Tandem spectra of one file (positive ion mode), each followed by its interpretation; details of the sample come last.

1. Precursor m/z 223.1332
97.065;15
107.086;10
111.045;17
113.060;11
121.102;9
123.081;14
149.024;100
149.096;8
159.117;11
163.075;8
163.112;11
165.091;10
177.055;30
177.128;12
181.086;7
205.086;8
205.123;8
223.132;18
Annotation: Likely formula C13H18O3 ([M+H]+, ion C13H19O3+). Much of the strong signal is not assigned to this ion. Retention 11.2 min.

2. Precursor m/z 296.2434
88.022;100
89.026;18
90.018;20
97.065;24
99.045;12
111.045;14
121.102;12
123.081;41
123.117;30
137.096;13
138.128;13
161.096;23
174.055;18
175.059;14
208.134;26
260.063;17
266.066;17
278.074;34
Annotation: Ion formula C14H34NO5+; adduct and structure open. A better scan would help confirm this. Retention 11.2 min.

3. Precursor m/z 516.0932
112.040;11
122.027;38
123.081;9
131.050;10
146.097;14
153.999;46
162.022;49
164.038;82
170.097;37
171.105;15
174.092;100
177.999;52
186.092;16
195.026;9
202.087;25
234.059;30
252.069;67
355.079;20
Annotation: Small ions: 146.097 C10H12N+, 123.081 C8H11O+, 112.040 C5H6NO2+. Retention 11.2 min.

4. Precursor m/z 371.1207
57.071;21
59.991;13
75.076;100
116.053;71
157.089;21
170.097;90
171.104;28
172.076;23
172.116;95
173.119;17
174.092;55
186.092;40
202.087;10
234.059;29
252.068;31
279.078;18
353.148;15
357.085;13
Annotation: Small ions: 57.071 C4H9+. Retention 11.2 min.

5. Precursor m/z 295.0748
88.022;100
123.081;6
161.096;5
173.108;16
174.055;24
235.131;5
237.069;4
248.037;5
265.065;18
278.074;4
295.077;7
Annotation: Tentative composition C13H15N2O4S+. (p = 0.57). Retention 11.2 min.
Annotated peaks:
m/z 295.077 C13H15N2O4S+ precursor
m/z 265.065 C12H13N2O3S+ (CH2O lost)
m/z 237.069 C11H13N2O2S+ (C2H2O2 lost)
m/z 174.055 C10H8NO2+ (C3H7NO2S lost)
m/z 173.108 C11H13N2+ (C2H2O4S lost)
m/z 161.096 C11H13O+ (C2H2N2O3S lost)
m/z 123.081 C8H11O+ (C5H4N2O3S lost)
m/z 88.022 C3H6NS+

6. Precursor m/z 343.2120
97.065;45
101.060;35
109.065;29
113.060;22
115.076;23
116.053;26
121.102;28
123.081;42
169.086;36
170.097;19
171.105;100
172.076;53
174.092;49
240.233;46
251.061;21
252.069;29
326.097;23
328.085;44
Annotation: Small ions: 123.081 C8H11O+, 121.102 C9H13+, 115.076 C6H11O2+, 113.060 C6H9O2+, 109.065 C7H9O+, 101.060 C5H9O2+, 97.065 C6H9O+. Retention 11.2 min.

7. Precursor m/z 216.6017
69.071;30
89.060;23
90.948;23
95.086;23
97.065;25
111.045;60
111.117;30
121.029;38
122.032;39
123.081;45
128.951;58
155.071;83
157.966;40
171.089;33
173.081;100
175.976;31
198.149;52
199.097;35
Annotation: Unknown. Retention 11.2 min.

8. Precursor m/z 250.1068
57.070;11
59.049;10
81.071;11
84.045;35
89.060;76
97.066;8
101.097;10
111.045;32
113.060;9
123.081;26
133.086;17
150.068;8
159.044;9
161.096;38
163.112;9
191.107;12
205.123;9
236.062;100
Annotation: Small ions: 123.081 C8H11O+, 113.060 C6H9O2+, 111.045 C6H7O2+, 101.097 C6H13O+, 97.066 C6H9O+, 89.060 C4H9O2+, 84.045 C4H6NO+, 81.071 C6H9+, 59.049 C3H7O+, 57.070 C4H9+. Often a marker: 89.060 (polyethylene glycol unit), 84.045 (glutamate or glutamine fragment); isomers are possible. Retention 11.2 min.

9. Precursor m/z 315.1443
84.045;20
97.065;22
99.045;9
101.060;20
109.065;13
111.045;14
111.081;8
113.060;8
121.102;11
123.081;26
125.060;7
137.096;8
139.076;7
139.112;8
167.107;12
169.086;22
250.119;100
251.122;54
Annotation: Precursor loses C6H10O4 to 169.086. Small ions: 125.060 C7H9O2+, 123.081 C8H11O+, 121.102 C9H13+, 113.060 C6H9O2+, 111.081 C7H11O+, 111.045 C6H7O2+, 109.065 C7H9O+, 101.060 C5H9O2+, 99.045 C5H7O2+, 97.065 C6H9O+, 84.045 C4H6NO+. Often a marker: 84.045 (glutamate or glutamine fragment); isomers are possible. Retention 11.2 min.

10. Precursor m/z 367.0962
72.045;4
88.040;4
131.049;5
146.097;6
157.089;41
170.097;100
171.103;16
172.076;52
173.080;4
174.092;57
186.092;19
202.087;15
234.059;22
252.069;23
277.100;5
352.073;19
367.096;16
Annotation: Tentatively CN(C)c1cccc2c(S(=O)(=O)NC(CC(=O)O)C(=O)O)cccc12 (C16H18N2O6S, [M+H]+). (p = 0.53). Retention 11.3 min.
Annotated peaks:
m/z 367.096 C16H19N2O6S+ precursor
m/z 352.073 C15H16N2O6S+•
m/z 252.069 C12H14NO3S+ (C4H5NO3 lost)
m/z 234.059 C12H12NO2S+ (C4H7NO4 lost)
m/z 202.087 C12H12NO2+ (C4H7NO4S lost)
m/z 186.092 C12H12NO+ (C4H7NO5S lost)
m/z 172.076 C11H10NO+ (C5H9NO5S lost)
m/z 157.089 C11H11N+•
m/z 146.097 C10H12N+
m/z 131.049 C9H7O+
m/z 88.040 C3H6NO2+
m/z 72.045 C3H6NO+
Chance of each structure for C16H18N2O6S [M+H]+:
CN(C)c1cccc2c(S(=O)(=O)NC(CC(=O)O)C(=O)O)cccc12 (53%)
CN(C)c1cccc2c(S(=O)(=O)N(CC(=O)O)CC(=O)O)cccc12 (6%)
other (41%)

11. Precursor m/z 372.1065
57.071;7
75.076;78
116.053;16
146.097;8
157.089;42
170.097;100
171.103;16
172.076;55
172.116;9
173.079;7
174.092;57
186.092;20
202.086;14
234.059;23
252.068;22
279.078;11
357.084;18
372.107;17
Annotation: Small ions: 146.097 C10H12N+, 57.071 C4H9+. Retention 11.3 min.

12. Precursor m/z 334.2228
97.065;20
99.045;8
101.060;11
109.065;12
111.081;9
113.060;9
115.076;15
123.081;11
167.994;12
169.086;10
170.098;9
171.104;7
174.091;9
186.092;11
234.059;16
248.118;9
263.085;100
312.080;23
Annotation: Tentative composition C16H32NO6+. This spectrum alone may not be enough to confirm it. Much of the strong signal is not assigned to this ion. Retention 11.2 min.

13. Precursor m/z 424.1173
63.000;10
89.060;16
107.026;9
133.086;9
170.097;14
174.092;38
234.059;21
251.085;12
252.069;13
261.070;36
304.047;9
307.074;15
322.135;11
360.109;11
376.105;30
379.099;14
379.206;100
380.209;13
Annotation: Small ions: 133.086 C6H13O3+, 89.060 C4H9O2+. Often a marker: 89.060 (polyethylene glycol unit); isomers are possible. Retention 11.2 min.

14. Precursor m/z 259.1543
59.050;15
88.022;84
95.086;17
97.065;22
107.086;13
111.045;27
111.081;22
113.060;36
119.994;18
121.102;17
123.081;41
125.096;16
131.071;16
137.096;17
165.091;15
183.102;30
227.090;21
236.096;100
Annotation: Ion formula C13H23O5+; adduct and structure open. Another ion of the same compound would help confirm this. (p = 0.91). Retention 11.2 min.
Annotated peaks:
m/z 183.102 C10H15O3+ (C3H8O2 lost)
m/z 165.091 C10H13O2+ (C3H10O3 lost)
m/z 137.096 C9H13O+ (C4H10O4 lost)
m/z 131.071 C6H11O3+ (C7H12O2 lost)
m/z 125.096 C8H13O+ (C5H10O4 lost)
m/z 123.081 C8H11O+ (C5H12O4 lost)
m/z 121.102 C9H13+ (C4H10O5 lost)
m/z 113.060 C6H9O2+ (C7H14O3 lost)
m/z 111.081 C7H11O+ (C6H12O4 lost)
m/z 111.045 C6H7O2+ (C7H16O3 lost)
m/z 107.086 C8H11+ (C5H12O5 lost)
m/z 97.065 C6H9O+ (C7H14O4 lost)
m/z 95.086 C7H11+ (C6H12O5 lost)
m/z 59.050 C3H7O+

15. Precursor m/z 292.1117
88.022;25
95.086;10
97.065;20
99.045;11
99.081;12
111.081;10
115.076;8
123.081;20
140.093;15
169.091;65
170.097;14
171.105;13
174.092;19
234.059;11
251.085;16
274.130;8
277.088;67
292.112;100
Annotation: Tentatively CC=NNS(=O)(=O)c1cccc2c(N(C)C)cccc12 (C14H17N3O2S, [M+H]+). A better scan would help confirm this. (p = 0.51). Retention 11.2 min.
Annotated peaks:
m/z 292.112 C14H18N3O2S+ precursor
m/z 277.088 C13H15N3O2S+•
m/z 251.085 C12H15N2O2S+ (C2H3N lost)
m/z 234.059 C12H12NO2S+ (C2H6N2 lost)
m/z 123.081 C8H11O+ (C6H7N3OS lost)
m/z 115.076 C6H11O2+ (C8H7N3S lost)
m/z 111.081 C7H11O+ (C7H7N3OS lost)
m/z 99.081 C6H11O+ (C8H7N3OS lost)
m/z 99.045 C5H7O2+ (C9H11N3S lost)
m/z 97.065 C6H9O+ (C8H9N3OS lost)
m/z 95.086 C7H11+ (C7H7N3O2S lost)
m/z 88.022 C3H6NS+
Chance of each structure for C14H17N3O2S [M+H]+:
CC=NNS(=O)(=O)c1cccc2c(N(C)C)cccc12 (51%)
other (49%)

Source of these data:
Source given for the study: environmental samples
Study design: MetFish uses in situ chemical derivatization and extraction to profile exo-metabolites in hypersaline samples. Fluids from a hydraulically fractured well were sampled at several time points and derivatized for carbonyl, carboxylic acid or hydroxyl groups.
Method: amino acid targeted analysis
Material: fracking fluid
Study: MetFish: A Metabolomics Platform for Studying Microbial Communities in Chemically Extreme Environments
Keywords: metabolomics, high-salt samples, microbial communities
